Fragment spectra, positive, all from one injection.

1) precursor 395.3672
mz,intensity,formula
395.3682,100,precursor
173.1323,19,C13H17+
159.1172,47,C12H15+
147.1170,31,C11H15+
145.1014,56,C11H13+
133.1012,37,
109.1013,22,C8H13+
107.0857,19,C8H11+
95.0856,30,C7H11+
85.1013,19,C6H13+
81.0702,52,C6H9+
71.0860,20,C5H11+
69.0703,22,C5H9+
57.0704,21,C4H9+
Interpretation: C29H47+; most likely C29H50O2 as [M+H-2H2O]+. No structure assigned. Likely class: Steroids and steroid derivatives. (p = 0.86). Eluted at 7.0 min.

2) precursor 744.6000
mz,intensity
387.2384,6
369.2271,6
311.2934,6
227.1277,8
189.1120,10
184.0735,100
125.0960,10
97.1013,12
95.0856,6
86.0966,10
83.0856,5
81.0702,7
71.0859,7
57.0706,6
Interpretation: Low-mass fragments fit 97.1013 C7H13+, 95.0856 C7H11+, 86.0966 C5H12N+, 83.0856 C6H11+, 81.0702 C6H9+, 71.0859 C5H11+, 57.0706 C4H9+. Tentative formulas, best first: C41H83N3O6P+, score 0.09. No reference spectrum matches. Eluted at 7.1 min.

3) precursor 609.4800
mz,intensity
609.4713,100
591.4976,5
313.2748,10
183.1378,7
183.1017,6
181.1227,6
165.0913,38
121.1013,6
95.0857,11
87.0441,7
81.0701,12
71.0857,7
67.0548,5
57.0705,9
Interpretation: Low-mass fragments fit 95.0857 C7H11+, 87.0441 C4H7O2+, 81.0701 C6H9+, 71.0857 C5H11+, 67.0548 C5H7+, 57.0705 C4H9+. Formula: undetermined. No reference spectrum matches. Eluted at 7.0 min.

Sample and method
Sample origin: Homo sapiens
Mass spectrometer: Q Exactive
Preparation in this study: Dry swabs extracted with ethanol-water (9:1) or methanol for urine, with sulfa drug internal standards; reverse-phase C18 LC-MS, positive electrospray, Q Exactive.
Run details: clinical group: healthy; method: C18 positive ESI, Q Exactive; material: oral cavity; extract: ethanol-water (9:1)
Project: Amerindians UrbanizationGradient
